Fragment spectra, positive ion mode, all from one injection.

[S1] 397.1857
x=202.0777 y=100.0
x=347.1481 y=18.4 <C19H23O6+ (loss of CH6O2)>
x=287.1278 y=17.6 <C17H19O4+ (loss of C3H10O4)>
x=203.0835 y=16.3
x=259.1325 y=15.9 <C16H19O3+ (loss of C4H10O5)>
x=319.1528 y=15.2
x=337.1260 y=14.4
x=301.1428 y=14.0 <C18H21O4+ (loss of C2H8O4)>
x=259.0970 y=12.5
x=291.1212 y=12.3
x=319.1167 y=12.3 <C17H19O6+ (loss of C3H10O2)>
x=365.1585 y=12.2 <C19H25O7+ (loss of CH4O)>
x=365.1248 y=12.1
x=231.1020 y=11.5 <C14H15O3+ (loss of C6H14O5)>
x=287.0921 y=11.4
x=305.1383 y=11.2 <C17H21O5+ (loss of C3H8O3)>
x=241.1227 y=11.1
x=209.0799 y=10.9 <C11H13O4+ (loss of C9H16O4)>
x=305.1015 y=10.4
x=379.1772 y=9.9
x=203.1068 y=9.5 <C13H15O2+ (loss of C7H14O6)>
x=227.1073 y=9.3
x=215.1070 y=9.3 <C14H15O2+ (loss of C6H14O6)>
x=245.0808 y=8.9
x=177.0910 y=8.9 <C11H13O2+>
x=217.0861 y=8.8 <C13H13O3+ (loss of C7H16O5)>
x=361.1657 y=8.8
x=163.0756 y=8.7 <C10H11O2+>
x=175.0759 y=8.6 <C11H11O2+>
x=273.1124 y=8.3
x=263.0915 y=8.3 <C14H15O5+ (loss of C6H14O3)>
x=365.0504 y=8.3
x=315.1230 y=7.9 <C18H19O5+ (loss of C2H10O3)>
x=83.0492 y=7.7 <C5H7O+>
x=187.1120 y=7.6 <C13H15O+>
x=263.1281 y=7.5 <C15H19O4+ (loss of C5H10O4)>
Interpretation: C20H29O8+; most likely C20H28O8 as [M+H]+. No structure assigned. Confidence 0.88. tR 6.7 min.

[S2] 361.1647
x=361.1641 y=100.0 <precursor>
x=202.0777 y=40.4
x=343.1535 y=23.7 <C20H23O5+ (loss of H2O)>
x=301.1432 y=19.6 <C18H21O4+ (loss of C2H4O2)>
x=315.1591 y=16.6 <C19H23O4+ (loss of CH2O2)>
x=283.1329 y=15.0 <C18H19O3+ (loss of C2H6O3)>
x=329.1373 y=12.8 <C19H21O5+ (loss of CH4O)>
x=255.1381 y=12.1 <C17H19O2+ (loss of C3H6O4)>
x=343.1894 y=10.7
x=241.1218 y=10.6 <C16H17O2+ (loss of C4H8O4)>
x=227.1062 y=9.0 <C15H15O2+ (loss of C5H10O4)>
x=301.1059 y=9.0
x=297.1489 y=8.6 <C19H21O3+ (loss of CH2O2 + H2O)>
x=255.1015 y=8.5 <C16H15O3+ (loss of C4H10O3)>
x=269.1175 y=8.3 <C17H17O3+ (loss of C3H8O3)>
x=269.1534 y=8.2 <C18H21O2+ (loss of C2H4O4)>
x=315.1234 y=8.1 <C18H19O5+ (loss of C2H6O)>
x=287.1282 y=7.8 <C17H19O4+ (loss of C3H6O2)>
x=241.0860 y=7.7 <C15H13O3+ (loss of C5H12O3)>
x=203.0821 y=7.6
x=273.1481 y=7.6 <C17H21O3+ (loss of C3H4O3)>
x=273.1124 y=7.6 <C16H17O4+ (loss of C4H8O2)>
x=301.1783 y=7.3
x=213.0907 y=7.2 <C14H13O2+ (loss of C6H12O4)>
x=211.1117 y=6.7 <C15H15O+ (loss of C5H10O5)>
x=283.0962 y=6.6 <C17H15O4+ (loss of C3H10O2)>
x=259.1329 y=6.5 <C16H19O3+ (loss of C4H6O3)>
x=311.1275 y=6.0 <C19H19O4+ (loss of CH6O2)>
x=287.1646 y=6.0 <C18H23O3+ (loss of C2H2O3)>
x=325.1434 y=5.9 <C20H21O4+ (loss of 2 H2O)>
x=215.1067 y=5.5 <C14H15O2+ (loss of C6H10O4)>
x=199.1118 y=5.5 <C14H15O+ (loss of C6H10O5)>
x=227.1432 y=5.3 <C16H19O+ (loss of C4H6O5)>
x=225.1275 y=5.2 <C16H17O+ (loss of C4H8O5)>
x=329.1032 y=5.1
x=231.1017 y=5.1 <C14H15O3+ (loss of C6H10O3)>
Interpretation: The ion is C20H25O6+. Possibly formed in the source. Confidence 1.00. tR 6.7 min.

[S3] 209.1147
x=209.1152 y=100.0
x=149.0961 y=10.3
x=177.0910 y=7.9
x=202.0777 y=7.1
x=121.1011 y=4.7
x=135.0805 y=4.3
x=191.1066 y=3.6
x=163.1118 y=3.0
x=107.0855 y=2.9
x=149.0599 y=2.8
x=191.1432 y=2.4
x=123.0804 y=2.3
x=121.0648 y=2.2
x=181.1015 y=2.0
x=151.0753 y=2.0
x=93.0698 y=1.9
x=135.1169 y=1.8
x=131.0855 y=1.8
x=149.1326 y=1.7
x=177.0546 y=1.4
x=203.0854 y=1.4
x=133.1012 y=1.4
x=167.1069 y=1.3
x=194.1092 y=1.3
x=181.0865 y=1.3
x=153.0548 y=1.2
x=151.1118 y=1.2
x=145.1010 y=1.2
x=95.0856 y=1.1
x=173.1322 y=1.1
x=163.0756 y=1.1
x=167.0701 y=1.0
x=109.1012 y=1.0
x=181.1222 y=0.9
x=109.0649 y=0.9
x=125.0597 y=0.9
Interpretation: C10H18NaO3+; most likely C10H18O3 as [M+Na]+. No structure assigned. tR 6.7 min.

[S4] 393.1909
x=393.1895 y=100.0 <precursor>
x=202.0777 y=72.7
x=361.1281 y=31.7
x=375.1787 y=29.2
x=315.1587 y=27.9 <C19H23O4+ (loss of C2H6O3)>
x=375.1442 y=23.2
x=333.1314 y=22.0
x=203.0840 y=21.6
x=315.1225 y=21.1 <C18H19O5+ (loss of C3H10O2)>
x=287.1274 y=20.3 <C17H19O4+ (loss of C4H10O3)>
x=255.1015 y=19.3
x=343.1530 y=19.3 <C20H23O5+ (loss of CH6O2)>
x=361.1620 y=18.9
x=301.1070 y=18.5
x=241.1222 y=18.0 <C16H17O2+ (loss of C5H12O5)>
x=227.1064 y=17.7 <C15H15O2+ (loss of C6H14O5)>
x=301.1425 y=17.2 <C18H21O4+ (loss of C3H8O3)>
x=273.1114 y=16.2 <C16H17O4+ (loss of C5H12O3)>
x=297.1483 y=15.6 <C19H21O3+ (loss of C2H8O4)>
x=343.1176 y=15.5
x=329.1376 y=15.0 <C19H21O5+ (loss of C2H8O2)>
x=255.1376 y=14.8 <C17H19O2+ (loss of C4H10O5)>
x=347.1842 y=14.8
x=333.1696 y=14.8 <C19H25O5+ (loss of C2H4O2)>
x=283.1329 y=14.1 <C18H19O3+ (loss of C3H10O4)>
x=347.1467 y=13.8
x=245.1173 y=13.5 <C15H17O3+ (loss of C6H12O4)>
x=297.1121 y=12.8 <C18H17O4+ (loss of C3H12O3)>
x=273.1479 y=12.7 <C17H21O3+ (loss of C4H8O4)>
x=329.1745 y=12.5 <C20H25O4+ (loss of CH2O2 + H2O)>
x=229.1219 y=12.5 <C15H17O2+ (loss of C6H12O5)>
x=241.0859 y=12.3
x=319.1533 y=12.1 <C18H23O5+ (loss of C3H6O2)>
x=259.1329 y=11.9 <C16H19O3+ (loss of C5H10O4)>
x=259.0962 y=11.5 <C15H15O4+ (loss of C6H14O3)>
x=269.1176 y=11.2
Interpretation: C21H29O7+; most likely C21H28O7 as [M+H]+. No structure assigned. Confidence 0.75. tR 6.7 min.

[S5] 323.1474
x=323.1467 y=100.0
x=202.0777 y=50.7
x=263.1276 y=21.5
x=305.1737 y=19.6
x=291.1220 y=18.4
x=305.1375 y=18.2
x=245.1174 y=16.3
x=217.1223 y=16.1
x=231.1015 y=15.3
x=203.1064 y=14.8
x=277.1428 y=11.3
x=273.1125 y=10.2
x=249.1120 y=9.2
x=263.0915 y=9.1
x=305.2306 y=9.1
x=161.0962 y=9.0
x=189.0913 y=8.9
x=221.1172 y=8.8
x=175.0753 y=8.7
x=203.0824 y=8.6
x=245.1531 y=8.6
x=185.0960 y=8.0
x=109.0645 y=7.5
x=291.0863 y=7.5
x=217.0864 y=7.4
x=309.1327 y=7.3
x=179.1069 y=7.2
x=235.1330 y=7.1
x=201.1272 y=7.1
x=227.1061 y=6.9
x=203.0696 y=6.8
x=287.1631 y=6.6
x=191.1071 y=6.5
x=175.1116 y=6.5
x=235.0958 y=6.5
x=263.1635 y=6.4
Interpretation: Precursor loses H2O to 305.1375, CH4O to 291.1220, CH2O2 to 277.1428. By mass alone: 109.0645 C7H9O+. No confident formula. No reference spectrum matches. tR 6.8 min.

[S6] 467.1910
x=467.1898 y=100.0 <precursor>
x=202.0777 y=89.2
x=203.0844 y=20.6
x=449.1821 y=18.3
x=417.1548 y=17.5 <C22H25O8+ (loss of CH6O2)>
x=435.1667 y=15.5
x=389.1608 y=15.1
x=329.1376 y=10.5 <C19H21O5+ (loss of C4H10O5)>
x=435.1284 y=10.2
x=375.1449 y=9.9 <C20H23O7+ (loss of C3H8O3)>
x=357.1331 y=9.9 <C20H21O6+ (loss of C3H10O4)>
x=287.1287 y=9.7 <C17H19O4+ (loss of C6H12O6)>
x=343.1168 y=9.6
x=407.1727 y=9.3
x=185.0967 y=9.1 <C13H13O+>
x=215.1070 y=9.1 <C14H15O2+>
x=347.1487 y=8.9 <C19H23O6+ (loss of C4H8O4)>
x=325.1076 y=8.8
x=403.1776 y=8.8
x=371.1495 y=8.7 <C21H23O6+ (loss of C2H8O4)>
x=283.1338 y=8.5 <C18H19O3+ (loss of C5H12O7)>
x=311.1277 y=8.4
x=315.1228 y=8.2 <C18H19O5+ (loss of C5H12O5)>
x=297.1127 y=8.1
x=343.1564 y=8.0
x=255.1019 y=7.9 <C16H15O3+>
x=257.1175 y=7.8 <C16H17O3+>
x=175.0756 y=7.8 <C11H11O2+>
x=269.1174 y=7.5 <C17H17O3+ (loss of C6H14O7)>
x=205.0857 y=7.5 <C12H13O3+>
x=399.1448 y=7.4 <C22H23O7+ (loss of CH8O3)>
x=219.1017 y=7.2 <C13H15O3+>
x=109.0648 y=7.2 <C7H9O+>
x=241.1220 y=7.1 <C16H17O2+>
x=361.1290 y=7.1 <C19H21O7+ (loss of C4H10O3)>
x=403.1410 y=7.1
Interpretation: Best ion formula, uncertain: C23H31O10+. Confidence 0.72. tR 6.8 min.

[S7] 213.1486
x=202.0777 y=100.0
x=195.1379 y=98.7 <C12H19O2+ (loss of H2O)>
x=153.0910 y=95.3 <C9H13O2+ (loss of C3H8O)>
x=181.0859 y=65.8
x=185.0960 y=59.3
x=107.0855 y=53.0 <C8H11+ (loss of C4H10O3)>
x=135.0806 y=50.2 <C9H11O+ (loss of C3H10O2)>
x=139.0754 y=47.4 <C8H11O2+ (loss of C4H10O)>
x=157.1013 y=37.7
x=121.1012 y=36.4 <C9H13+ (loss of C3H8O3)>
x=195.1016 y=34.8
x=177.1275 y=34.5 <C12H17O+ (loss of 2 H2O)>
x=185.1326 y=34.2
x=57.0335 y=34.0 <C3H5O+ (loss of C9H16O2)>
x=93.0698 y=33.0 <C7H9+ (loss of C5H12O3)>
x=171.1168 y=30.3
x=213.1480 y=28.1 <precursor>
x=125.0960 y=28.0 <C8H13O+ (loss of C4H8O2)>
x=111.0805 y=26.7 <C7H11O+ (loss of C5H10O2)>
x=121.0648 y=23.7
x=153.0545 y=23.1
x=163.0754 y=22.5
x=123.0805 y=22.4 <C8H11O+ (loss of C4H10O2)>
x=203.0827 y=20.8
x=109.0647 y=20.6 <C7H9O+ (loss of C5H12O2)>
x=119.0854 y=20.4 <C9H11+ (loss of C3H10O3)>
x=171.0804 y=20.4
x=109.1010 y=20.1 <C8H13+ (loss of C4H8O3)>
x=135.1168 y=19.1 <C10H15+ (loss of C2H6O3)>
x=167.1065 y=17.6 <C10H15O2+ (loss of C2H6O)>
x=149.1327 y=17.4 <C11H17+ (loss of CH2O2 + H2O)>
x=149.0594 y=17.2
x=97.0648 y=15.4 <C6H9O+ (loss of C6H12O2)>
x=199.0963 y=15.3
x=139.1117 y=15.2 <C9H15O+ (loss of C3H6O2)>
x=195.1178 y=14.8
Interpretation: C12H21O3+; most likely C12H20O3 as [M+H]+. No structure assigned. Confidence 0.95. tR 6.8 min.

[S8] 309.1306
x=309.1311 y=100.0 <precursor>
x=202.0777 y=16.5
x=277.1060 y=8.6
x=249.1117 y=7.4 <C14H17O4+ (loss of H5NaO2)>
x=231.1018 y=5.4 <C14H15O3+ (loss of H7NaO3)>
x=217.0861 y=4.9 <C13H13O3+ (loss of CH9NaO3)>
x=189.0912 y=4.8 <C12H13O2+ (loss of C2H9NaO4)>
x=203.1066 y=4.3 <C13H15O2+ (loss of CH7NaO4)>
x=277.1426 y=3.5
x=123.0805 y=3.4 <C8H11O+ (loss of C6H11NaO5)>
x=221.1168 y=3.4 <C13H17O3+ (loss of CH5NaO3)>
x=217.1226 y=3.3 <C14H17O2+ (loss of H5NaO4)>
x=291.1571 y=3.3
x=203.0832 y=3.2
x=291.1210 y=3.0 <C14H20NaO5+ (loss of H2O)>
x=249.1479 y=3.0
x=231.1381 y=3.0
x=235.0963 y=2.9 <C13H15O4+ (loss of CH7NaO2)>
x=235.1330 y=2.7 <C14H19O3+ (loss of H3NaO3)>
x=161.0962 y=2.7 <C11H13O+ (loss of C3H9NaO5)>
x=175.0755 y=2.5 <C11H11O2+ (loss of C3H11NaO4)>
x=263.1275 y=2.4
x=259.0965 y=2.3
x=207.1016 y=2.2 <C12H15O3+ (loss of C2H7NaO3)>
x=133.1012 y=2.1 <C10H13+ (loss of C4H9NaO6)>
x=249.1280 y=2.1
x=187.1118 y=2.0 <C13H15O+ (loss of CH7NaO5)>
x=259.1328 y=2.0
x=263.1644 y=1.9
x=145.1014 y=1.9 <C11H13+ (loss of C3H9NaO6)>
x=281.1542 y=1.9
x=249.0757 y=1.8
x=159.0804 y=1.8 <C11H11O+ (loss of C3H11NaO5)>
x=175.1116 y=1.8 <C12H15O+ (loss of C2H7NaO5)>
x=149.0962 y=1.8 <C10H13O+ (loss of C4H9NaO5)>
x=291.1953 y=1.8
Interpretation: C14H22NaO6+; most likely C14H22O6 as [M+Na]+. No structure assigned. This ion alone may not settle the call. Confidence 0.93. tR 6.8 min.

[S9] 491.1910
x=491.1895 y=100.0 <precursor>
x=202.0777 y=47.1
x=459.1658 y=9.4 <C24H27O9+ (loss of CH4O)>
x=203.0835 y=6.9
x=441.1542 y=6.9 <C24H25O8+ (loss of CH6O2)>
x=413.1600 y=5.6 <C23H25O7+ (loss of C2H6O3)>
x=427.1760 y=5.1 <C24H27O7+ (loss of CH2O2 + H2O)>
x=385.1652 y=4.8 <C22H25O6+ (loss of C3H6O4)>
x=431.1715 y=4.8
x=353.1401 y=4.6
x=473.1801 y=4.5 <C25H29O9+ (loss of H2O)>
x=455.2070 y=4.4
x=445.1861 y=4.2 <C24H29O8+ (loss of CH2O2)>
x=399.1442 y=4.0 <C22H23O7+ (loss of C3H8O3)>
x=459.2031 y=4.0
x=413.1964 y=3.7 <C24H29O6+ (loss of CH2O4)>
x=151.0754 y=3.7 <C9H11O2+>
x=399.1805 y=3.5 <C23H27O6+ (loss of C2H4O4)>
x=325.1437 y=3.5 <C20H21O4+ (loss of C5H10O6)>
x=447.1999 y=3.3
x=367.1537 y=3.2 <C22H23O5+ (loss of C3H8O5)>
x=473.2191 y=3.2
x=335.1281 y=3.1
x=253.1226 y=3.1 <C17H17O2+>
x=455.1683 y=3.1
x=431.1353 y=2.9
x=135.0806 y=2.9 <C9H11O+>
x=121.1009 y=2.9 <C9H13+>
x=413.1245 y=2.8
x=385.1998 y=2.8 <C23H29O5+ (loss of C2H2O5)>
x=441.1906 y=2.7
x=445.2229 y=2.6
x=147.0807 y=2.6 <C10H11O+>
x=427.1413 y=2.6
x=371.1486 y=2.5 <C21H23O6+ (loss of C4H8O4)>
x=265.1227 y=2.5 <C18H17O2+>
Interpretation: Best ion formula, uncertain: C25H31O10+. Confidence 0.86. tR 6.8 min.

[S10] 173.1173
x=109.1011 y=100.0 <C8H13+ (loss of CH2O2 + H2O)>
x=145.1012 y=33.8
x=131.0855 y=25.7
x=130.1590 y=22.5
x=173.1180 y=19.6 <precursor>
x=150.0143 y=16.5
x=145.0648 y=11.9
x=57.0699 y=11.4 <C4H9+ (loss of C5H8O3)>
x=117.0699 y=10.5
x=95.0854 y=10.4 <C7H11+ (loss of C2H6O3)>
x=137.0960 y=8.7 <C9H13O+ (loss of 2 H2O)>
x=67.0541 y=7.4 <C5H7+ (loss of C4H10O3)>
x=114.9715 y=7.2
x=149.9405 y=6.1
x=155.1067 y=5.8 <C9H15O2+ (loss of H2O)>
x=158.1092 y=5.2
x=117.1022 y=5.0
x=105.0698 y=4.6 <C8H9+ (loss of CH8O3)>
x=158.0726 y=4.4
x=113.0598 y=4.1 <C6H9O2+ (loss of C3H8O)>
x=43.0178 y=4.1 <C2H3O+ (loss of C7H14O2)>
x=122.0192 y=3.9
x=156.1380 y=3.8
x=127.0755 y=3.4
x=130.0778 y=3.2
x=91.0542 y=3.2
x=119.0854 y=3.1
x=71.0490 y=2.7
x=155.0857 y=2.6
x=93.0698 y=2.5
x=129.0698 y=2.5
x=113.0959 y=2.4
x=127.1116 y=2.4
x=141.0548 y=2.3
x=74.0965 y=2.2
x=81.0698 y=2.2
Interpretation: Best ion formula, uncertain: C9H17O3+. Possibly formed in the source. Confidence 0.89. tR 6.8 min.

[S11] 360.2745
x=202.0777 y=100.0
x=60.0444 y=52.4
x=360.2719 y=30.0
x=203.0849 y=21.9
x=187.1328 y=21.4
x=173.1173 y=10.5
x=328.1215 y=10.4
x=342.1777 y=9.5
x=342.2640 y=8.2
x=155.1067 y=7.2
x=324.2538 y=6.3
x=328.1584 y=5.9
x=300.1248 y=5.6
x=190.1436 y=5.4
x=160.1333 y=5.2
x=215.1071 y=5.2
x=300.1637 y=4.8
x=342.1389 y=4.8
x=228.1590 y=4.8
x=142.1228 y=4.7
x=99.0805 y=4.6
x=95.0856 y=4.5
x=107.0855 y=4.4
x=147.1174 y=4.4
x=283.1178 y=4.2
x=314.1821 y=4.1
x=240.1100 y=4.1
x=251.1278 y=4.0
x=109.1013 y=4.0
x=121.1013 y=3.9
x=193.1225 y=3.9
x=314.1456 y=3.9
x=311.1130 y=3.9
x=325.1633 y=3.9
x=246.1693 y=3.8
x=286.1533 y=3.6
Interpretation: The ion is C19H38NO5+. This scan alone may not settle the call. tR 6.8 min.

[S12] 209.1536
x=202.0777 y=100.0
x=209.1532 y=92.4 <precursor>
x=149.0961 y=81.3 <C10H13O+ (loss of C3H8O)>
x=191.1431 y=50.2 <C13H19O+ (loss of H2O)>
x=135.0805 y=44.2 <C9H11O+ (loss of C4H10O)>
x=177.0910 y=43.5
x=149.0598 y=39.2
x=121.1012 y=36.6 <C9H13+ (loss of C4H8O2)>
x=135.1168 y=36.4 <C10H15+ (loss of C3H6O2)>
x=121.0647 y=34.6 <C8H9O+ (loss of C5H12O)>
x=107.0855 y=33.2 <C8H11+ (loss of C5H10O2)>
x=93.0698 y=29.1 <C7H9+ (loss of C6H12O2)>
x=149.1324 y=28.1 <C11H17+ (loss of C2H4O2)>
x=95.0854 y=27.2 <C7H11+ (loss of C6H10O2)>
x=81.0699 y=25.3 <C6H9+ (loss of C7H12O2)>
x=191.1065 y=24.5
x=133.1013 y=24.4 <C10H13+ (loss of C3H8O2)>
x=181.0862 y=20.3
x=173.1323 y=18.9 <C13H17+ (loss of 2 H2O)>
x=163.1117 y=18.6 <C11H15O+ (loss of C2H6O)>
x=163.1480 y=18.2 <C12H19+ (loss of CH2O2)>
x=203.0846 y=17.5
x=95.0490 y=17.3 <C6H7O+ (loss of C7H14O)>
x=181.1014 y=16.3
x=167.1065 y=15.9 <C10H15O2+ (loss of C3H6)>
x=131.0854 y=15.4 <C10H11+ (loss of C3H10O2)>
x=163.0753 y=13.9
x=83.0491 y=13.4 <C5H7O+ (loss of C8H14O)>
x=159.1171 y=12.9 <C12H15+ (loss of CH6O2)>
x=153.0910 y=12.8 <C9H13O2+ (loss of C4H8)>
x=177.0551 y=12.6
x=177.1274 y=12.4 <C12H17O+ (loss of CH4O)>
x=109.0648 y=11.8 <C7H9O+ (loss of C6H12O)>
x=194.1088 y=10.9
x=167.0701 y=10.5
x=145.1010 y=9.8 <C11H13+ (loss of C2H8O2)>
Interpretation: C13H21O2+; most likely C13H20O2 as [M+H]+. No structure assigned. Confidence 0.85. tR 6.9 min.

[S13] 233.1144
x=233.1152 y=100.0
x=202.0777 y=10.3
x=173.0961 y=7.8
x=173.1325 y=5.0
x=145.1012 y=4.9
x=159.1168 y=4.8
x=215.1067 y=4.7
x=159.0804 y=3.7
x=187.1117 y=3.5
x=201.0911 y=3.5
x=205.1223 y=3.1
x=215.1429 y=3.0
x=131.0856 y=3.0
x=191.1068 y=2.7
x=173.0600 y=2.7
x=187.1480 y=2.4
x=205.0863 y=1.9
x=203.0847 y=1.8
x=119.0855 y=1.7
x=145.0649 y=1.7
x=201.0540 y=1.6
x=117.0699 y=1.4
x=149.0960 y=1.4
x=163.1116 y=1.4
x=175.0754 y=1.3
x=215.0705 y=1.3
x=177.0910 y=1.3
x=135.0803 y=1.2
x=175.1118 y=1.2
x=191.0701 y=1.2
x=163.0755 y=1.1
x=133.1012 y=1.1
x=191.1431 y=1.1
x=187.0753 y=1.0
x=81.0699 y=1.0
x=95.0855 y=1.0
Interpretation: Best ion formula, uncertain: C12H18NaO3+. This ion alone may not settle the call. tR 6.9 min.

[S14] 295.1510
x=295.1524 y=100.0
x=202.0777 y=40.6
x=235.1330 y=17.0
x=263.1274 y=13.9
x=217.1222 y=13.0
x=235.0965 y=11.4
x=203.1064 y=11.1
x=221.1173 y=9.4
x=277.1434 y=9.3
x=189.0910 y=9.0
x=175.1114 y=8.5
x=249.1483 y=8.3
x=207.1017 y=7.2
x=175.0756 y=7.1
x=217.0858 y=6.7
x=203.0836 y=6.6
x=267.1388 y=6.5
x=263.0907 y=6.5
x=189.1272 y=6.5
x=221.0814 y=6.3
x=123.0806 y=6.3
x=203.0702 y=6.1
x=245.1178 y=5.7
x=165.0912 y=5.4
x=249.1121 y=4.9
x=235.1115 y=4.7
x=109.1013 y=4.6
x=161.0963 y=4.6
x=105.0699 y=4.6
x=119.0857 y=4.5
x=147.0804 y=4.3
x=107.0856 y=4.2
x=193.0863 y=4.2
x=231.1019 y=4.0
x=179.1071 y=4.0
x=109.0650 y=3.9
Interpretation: By mass alone: 123.0806 C8H11O+, 119.0857 C9H11+, 109.1013 C8H13+, 109.0650 C7H9O+, 107.0856 C8H11+, 105.0699 C8H9+. No confident formula. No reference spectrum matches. tR 6.9 min.

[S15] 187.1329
x=109.1011 y=100.0 <C8H13+ (loss of C2H6O3)>
x=173.1173 y=18.3 <C9H17O3+ (loss of CH2)>
x=159.1168 y=13.8
x=127.1118 y=13.3 <C8H15O+ (loss of C2H4O2)>
x=159.0805 y=10.4
x=145.1013 y=9.6
x=172.0883 y=9.5
x=131.0855 y=8.2
x=137.0961 y=7.8 <C9H13O+ (loss of CH6O2)>
x=155.1068 y=6.9 <C9H15O2+ (loss of CH4O)>
x=67.0542 y=5.3 <C5H7+ (loss of C5H12O3)>
x=163.9404 y=4.6
x=95.0856 y=4.3 <C7H11+ (loss of C3H8O3)>
x=114.9714 y=4.2
x=137.0596 y=4.2
x=181.9509 y=4.0
x=169.1013 y=3.5
x=145.0647 y=2.8
x=113.0960 y=2.7
x=127.0755 y=2.6
x=109.0648 y=2.3
x=83.0854 y=2.3
x=55.9343 y=2.2
x=143.0854 y=2.1
x=88.0215 y=2.0
Interpretation: C10H19O3+; most likely C10H18O3 as [M+H]+. No structure assigned. Confidence 0.87. tR 6.9 min.

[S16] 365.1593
x=365.1581 y=100.0 <precursor>
x=202.0777 y=47.8
x=287.1273 y=20.1 <C17H19O4+ (loss of C2H6O3)>
x=305.1371 y=17.8
x=333.1330 y=15.5 <C18H21O6+ (loss of CH4O)>
x=273.1118 y=12.7 <C16H17O4+ (loss of C3H8O3)>
x=319.1524 y=12.5
x=347.1450 y=12.3
x=245.1175 y=11.7 <C15H17O3+ (loss of C4H8O4)>
x=259.1325 y=11.5 <C16H19O3+ (loss of C3H6O4)>
x=241.1220 y=10.7 <C16H17O2+ (loss of C3H8O5)>
x=227.1063 y=10.3 <C15H15O2+ (loss of C4H10O5)>
x=291.1214 y=10.0
x=347.1859 y=9.9
x=255.1013 y=8.2 <C16H15O3+ (loss of C3H10O4)>
x=315.1219 y=8.1 <C18H19O5+ (loss of CH6O2)>
x=217.1225 y=7.5 <C14H17O2+ (loss of C5H8O5)>
x=231.1017 y=7.3 <C14H15O3+ (loss of C5H10O4)>
x=287.1617 y=7.1
x=231.1377 y=6.9 <C15H19O2+ (loss of C4H6O5)>
x=301.1429 y=6.8 <C18H21O4+ (loss of CH2O2 + H2O)>
x=187.1120 y=6.8 <C13H15O+ (loss of C6H10O6)>
x=259.0956 y=6.7 <C15H15O4+ (loss of C4H10O3)>
x=305.1003 y=6.6
x=199.1114 y=6.5 <C14H15O+ (loss of C5H10O6)>
x=301.1799 y=6.3
x=213.0912 y=6.1 <C14H13O2+ (loss of C5H12O5)>
x=203.0839 y=6.0
x=233.1170 y=5.9 <C14H17O3+ (loss of C5H8O4)>
x=189.0911 y=5.8 <C12H13O2+ (loss of C7H12O5)>
x=185.0961 y=5.7 <C13H13O+ (loss of C6H12O6)>
x=173.0961 y=5.6 <C12H13O+ (loss of C7H12O6)>
x=107.0855 y=5.4 <C8H11+>
x=269.1177 y=5.4 <C17H17O3+ (loss of C2H8O4)>
x=301.1074 y=5.2 <C17H17O5+ (loss of C2H8O2)>
x=333.1711 y=5.1
Interpretation: C19H25O7+; most likely C19H24O7 as [M+H]+. No structure assigned. Confidence 0.84. tR 6.9 min.

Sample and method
Listed for the study as a whole: Synechococcus, environmental samples
MS platform: Orbitrap Exploris 480
Material: DOM extract with medium algal extract (15 ug)
Method: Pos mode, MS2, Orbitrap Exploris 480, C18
Dataset: DOM Interlab Ring Trial LCMS - Lab 26
Repository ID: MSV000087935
